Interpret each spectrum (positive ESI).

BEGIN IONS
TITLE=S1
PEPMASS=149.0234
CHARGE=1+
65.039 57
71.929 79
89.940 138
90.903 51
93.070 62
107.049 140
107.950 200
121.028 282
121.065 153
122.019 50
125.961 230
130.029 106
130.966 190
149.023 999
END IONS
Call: Reads as inorganic or metal-containing ion. Estimated probability 0.80. It comes off at 93 s.

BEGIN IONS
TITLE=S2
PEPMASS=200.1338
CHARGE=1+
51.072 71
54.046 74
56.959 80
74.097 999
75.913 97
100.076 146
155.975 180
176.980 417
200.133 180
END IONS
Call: Not annotated. It comes off at 94 s.

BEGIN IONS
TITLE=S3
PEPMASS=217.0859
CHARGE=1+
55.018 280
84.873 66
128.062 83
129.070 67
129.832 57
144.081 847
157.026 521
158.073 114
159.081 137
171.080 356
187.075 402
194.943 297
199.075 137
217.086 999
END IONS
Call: The ion is C13H13O3+. It comes off at 98 s.

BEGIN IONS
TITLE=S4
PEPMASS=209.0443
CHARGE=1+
51.080 34
67.041 31
103.055 48 C8H7+
107.048 54 C7H7O+
121.065 139 C8H9O+ loss of C2O4
149.060 220
151.038 51 C8H7O3+ loss of C2H2O2
177.054 250
209.044 999 precursor
END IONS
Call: Tentative composition C10H9O5+. Estimated probability 0.79. It comes off at 99 s.

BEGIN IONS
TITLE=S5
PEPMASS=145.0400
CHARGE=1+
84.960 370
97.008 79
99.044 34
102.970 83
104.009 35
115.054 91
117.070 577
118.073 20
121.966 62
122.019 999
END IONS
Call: Unassigned. It comes off at 99 s.

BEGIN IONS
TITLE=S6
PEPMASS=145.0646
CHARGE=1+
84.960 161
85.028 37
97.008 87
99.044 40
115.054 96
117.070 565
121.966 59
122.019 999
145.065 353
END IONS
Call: Tentative composition C10H9O+. The call may need more than this one scan. Much of the strong signal is not assigned to this ion. It comes off at 99 s.

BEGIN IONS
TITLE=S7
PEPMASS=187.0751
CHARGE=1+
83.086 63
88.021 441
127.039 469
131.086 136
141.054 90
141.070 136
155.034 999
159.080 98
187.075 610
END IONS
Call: The ion is C12H11O2+. May be an in-source fragment. Much of the strong signal is not assigned to this ion. It comes off at 99 s.

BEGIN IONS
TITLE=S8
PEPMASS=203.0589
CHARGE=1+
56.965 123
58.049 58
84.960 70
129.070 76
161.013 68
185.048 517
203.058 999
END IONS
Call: Likely calcium adduct ion: CaC7H15O4+. This scan alone may not settle the call. Estimated probability 0.70. It comes off at 120 s.

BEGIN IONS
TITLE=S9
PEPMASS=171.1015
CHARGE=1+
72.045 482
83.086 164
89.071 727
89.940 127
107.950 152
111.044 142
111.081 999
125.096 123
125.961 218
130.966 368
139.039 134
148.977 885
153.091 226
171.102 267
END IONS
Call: Likely formula C9H14O3 ([M+H]+, ion C9H15O3+). Much of the strong signal is not assigned to this ion. It comes off at 120 s.

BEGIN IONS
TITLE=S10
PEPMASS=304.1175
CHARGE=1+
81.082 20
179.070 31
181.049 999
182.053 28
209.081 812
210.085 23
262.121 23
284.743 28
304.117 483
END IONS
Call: Tentative formulas, best first: C16H18NO5+ (score 0.87, explains 73%). Top candidate: [M+H]+ of C16H17NO5. Assuming C16H18NO5+: fragments: 209.081 C11H13O4+, 181.049 C9H9O4+. It comes off at 123 s.

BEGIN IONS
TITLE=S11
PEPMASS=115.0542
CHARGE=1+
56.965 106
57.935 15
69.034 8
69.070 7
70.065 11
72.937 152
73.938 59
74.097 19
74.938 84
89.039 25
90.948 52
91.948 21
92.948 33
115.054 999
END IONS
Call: The ion is C9H7+. May be an in-source fragment. It comes off at 125 s.

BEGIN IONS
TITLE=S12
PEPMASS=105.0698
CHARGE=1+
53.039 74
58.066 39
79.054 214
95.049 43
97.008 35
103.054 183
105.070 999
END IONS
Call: The ion is C8H9+. It comes off at 125 s.

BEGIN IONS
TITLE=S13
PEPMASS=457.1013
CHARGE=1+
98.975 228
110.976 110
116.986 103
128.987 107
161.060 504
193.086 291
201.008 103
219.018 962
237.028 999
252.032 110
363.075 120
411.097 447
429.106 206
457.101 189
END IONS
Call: Likely calcium adduct ion: CaC18H25O11+. Estimated probability 0.60. It comes off at 125 s.

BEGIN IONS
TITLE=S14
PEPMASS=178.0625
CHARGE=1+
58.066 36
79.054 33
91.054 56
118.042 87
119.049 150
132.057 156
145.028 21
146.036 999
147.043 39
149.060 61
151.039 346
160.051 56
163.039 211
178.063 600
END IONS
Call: Likely calcium adduct ion: CaC4H14N2O3+. Estimated probability 0.66. It comes off at 127 s.

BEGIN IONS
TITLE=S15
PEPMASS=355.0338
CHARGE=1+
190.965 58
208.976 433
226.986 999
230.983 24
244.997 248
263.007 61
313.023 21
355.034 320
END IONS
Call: Reads as metal adduct ion. Estimated probability 0.71. It comes off at 129 s.

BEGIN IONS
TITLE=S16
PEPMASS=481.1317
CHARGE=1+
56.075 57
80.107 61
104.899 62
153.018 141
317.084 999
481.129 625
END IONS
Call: Tentative formulas, best first: C20H26NaO12+ (score 0.59, explains 65%). Top candidate: [M+Na]+ of C20H26O12. Assuming C20H26NaO12+: peaks explained: 317.084 C11H18NaO9+, 153.018 C7H5O4+. It comes off at 135 s.

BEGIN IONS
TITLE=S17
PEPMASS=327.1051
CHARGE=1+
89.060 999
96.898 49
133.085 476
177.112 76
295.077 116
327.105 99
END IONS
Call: Small ions: 133.085 C6H13O3+, 89.060 C4H9O2+. Tentative formulas, best first: C13H20NaO8+ (score 0.27, explains 78%). It comes off at 136 s.

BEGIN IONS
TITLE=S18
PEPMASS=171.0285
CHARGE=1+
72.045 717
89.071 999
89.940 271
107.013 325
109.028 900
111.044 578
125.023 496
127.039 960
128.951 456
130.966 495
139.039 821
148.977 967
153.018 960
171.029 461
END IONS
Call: Likely formula C7H6O5 ([M+H]+, ion C7H7O5+). It comes off at 140 s.

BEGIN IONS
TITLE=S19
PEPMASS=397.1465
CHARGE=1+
185.042 59 C6H10NaO5+
205.046 52
234.086 98 C11H15NaO4+•
235.094 151 C11H16NaO4+
397.146 999 precursor
END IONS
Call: Likely formula C17H26O9 ([M+Na]+, ion C17H26NaO9+). Estimated probability 0.89. It comes off at 141 s.
Structure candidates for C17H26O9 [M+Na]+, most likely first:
Dihydrosyringin, COc1cc(CCCO)cc(OC)c1OC1OC(CO)C(O)C(O)C1O: 0.21
COc1cc(CCCO)cc(CO)c1OC1OC(CO)C(O)C(O)C1O: 0.06
not listed: 0.73

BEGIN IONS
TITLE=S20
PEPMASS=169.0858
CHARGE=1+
79.054 189 C6H7+ loss of C3H6O3
81.070 240 C6H9+ loss of C3H4O3
95.085 359 C7H11+ loss of C2H2O3
97.065 241 C6H9O+ loss of C3H4O2
105.070 191 C8H9+ loss of CH2O2 + H2O
109.028 389 C6H5O2+ loss of C3H8O
109.065 399 C7H9O+ loss of C2H4O2
123.080 655 C8H11O+ loss of CH2O2
125.060 483 C7H9O2+ loss of C2H4O
128.951 999
141.055 521 C7H9O3+ loss of C2H4
146.961 645
151.076 309 C9H11O2+ loss of H2O
169.087 679 precursor
END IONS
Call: The ion is C9H13O3+. Estimated probability 0.99. It comes off at 144 s.

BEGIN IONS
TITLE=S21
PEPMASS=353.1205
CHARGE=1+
218.055 69 C10H11NaO4+•
230.142 17
248.065 567 C11H13NaO5+•
249.071 40
259.191 18
291.083 37
321.094 615 C14H18NaO7+ loss of CH4O
322.097 35
323.110 164 C14H20NaO7+ loss of CH2O
341.664 16
342.839 19
353.121 999 precursor
END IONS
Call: Tentative composition C15H22NaO8+. Estimated probability 0.87. It comes off at 149 s.

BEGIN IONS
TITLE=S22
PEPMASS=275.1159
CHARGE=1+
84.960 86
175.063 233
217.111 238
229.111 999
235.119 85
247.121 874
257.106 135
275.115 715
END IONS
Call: Losses from the precursor: H2O to 257.106, CO to 247.121, CH2O2 to 229.111. It comes off at 152 s.

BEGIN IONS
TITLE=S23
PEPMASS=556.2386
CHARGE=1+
131.049 536 C9H7O+
133.065 129 C9H9O+
137.060 999 C8H9O2+
161.060 444 C10H9O2+
163.075 332 C10H11O2+
175.075 259 C11H11O2+
179.070 134 C10H11O3+
187.075 454 C12H11O2+
189.091 161 C12H13O2+
217.086 183 C13H13O3+
291.101 230
311.127 257
323.128 278
341.139 366
END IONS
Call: [M+NH4]+ of C26H34O12; a weak lead is COc1cc(C(OC2OC(CO)C(O)C(O)C2O)C(CO)Oc2ccc(C=CCO)cc2OC)ccc1O or something close to it. Estimated probability 0.53. It comes off at 153 s.
Structure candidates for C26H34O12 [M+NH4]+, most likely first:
Citrusin A, COc1cc(C=CCO)ccc1OC(CO)C(O)c1ccc(OC2OC(CO)C(O)C(O)C2O)c(OC)c1: 0.30
COc1ccc(C(OC2OC(CO)C(O)C(O)C2O)C(CO)Oc2ccc(C=CCO)cc2OC)cc1O: 0.13
COc1cc(C(OC2OC(CO)C(O)C(O)C2O)C(CO)Oc2ccc(C=CCO)cc2OC)ccc1O: 0.11
COc1cc(C(O)C(CO)Oc2ccc(C=CCOC3OC(CO)C(O)C(O)C3O)cc2OC)ccc1O: 0.07
COc1cc(C(O)C(COC2OC(CO)C(O)C(O)C2O)Oc2ccc(C=CCO)cc2OC)ccc1O: 0.07
not listed: 0.32

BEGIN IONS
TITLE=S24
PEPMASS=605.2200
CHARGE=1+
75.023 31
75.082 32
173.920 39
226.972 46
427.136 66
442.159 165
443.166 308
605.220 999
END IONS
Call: The ion is C28H38NaO13+. It comes off at 153 s.

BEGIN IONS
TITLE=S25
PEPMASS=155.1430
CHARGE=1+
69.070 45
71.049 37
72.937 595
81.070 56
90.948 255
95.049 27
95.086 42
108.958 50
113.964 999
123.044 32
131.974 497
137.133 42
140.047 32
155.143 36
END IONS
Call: Likely formula C10H18O ([M+H]+, ion C10H19O+). Much of the strong signal is not assigned to this ion. It comes off at 154 s.

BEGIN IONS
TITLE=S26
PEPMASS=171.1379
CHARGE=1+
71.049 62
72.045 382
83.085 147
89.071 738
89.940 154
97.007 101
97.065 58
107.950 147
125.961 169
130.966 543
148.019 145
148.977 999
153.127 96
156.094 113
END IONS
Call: Tentative composition C10H19O2+. The call may need more than this one scan. Much of the strong signal is not assigned to this ion. It comes off at 154 s.

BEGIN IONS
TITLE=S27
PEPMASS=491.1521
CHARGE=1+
205.047 999 C9H10NaO4+
266.076 109 C11H15NaO6+•
267.083 34
491.151 194 precursor
END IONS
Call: Likely formula C22H28O11 ([M+Na]+, ion C22H28NaO11+). This scan alone may not settle the call. Estimated probability 0.91. It comes off at 154 s.
Structure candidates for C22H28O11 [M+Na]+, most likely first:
COc1cc(C(=O)C(CO)Oc2c(OC)cc(C(O)C(O)CO)cc2OC)cc(OC)c1O (in silico): 0.17
not listed: 0.83

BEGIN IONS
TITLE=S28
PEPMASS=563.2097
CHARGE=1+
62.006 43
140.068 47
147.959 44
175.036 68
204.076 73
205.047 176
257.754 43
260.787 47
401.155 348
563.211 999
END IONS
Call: Tentative composition C26H36NaO12+. It comes off at 156 s.

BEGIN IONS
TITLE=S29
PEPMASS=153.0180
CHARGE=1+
55.018 11 C3H3O+ loss of C4H2O3
69.034 7
79.018 151 C5H3O+ loss of C2H2O3
87.008 13 C3H3O3+ loss of C4H2O
97.028 36 C5H5O2+ loss of C2O2
107.013 41
111.044 18
123.008 7
123.044 9
125.023 144 C6H5O3+ loss of CO
125.059 11
143.034 272
144.037 9
153.018 999 precursor
END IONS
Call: The ion is C7H5O4+. Estimated probability 1.00. It comes off at 160 s.

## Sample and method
Source given for the study: C57BL/6N
Acquired on: Q Exactive
Material: rodent bedding
Method: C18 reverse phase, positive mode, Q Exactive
Latitude and longitude as deposited: 42.06 N, 87.67 W
Extract: methanol-water (1:1)
Time: surgery
Project: ONR Primary - Stool
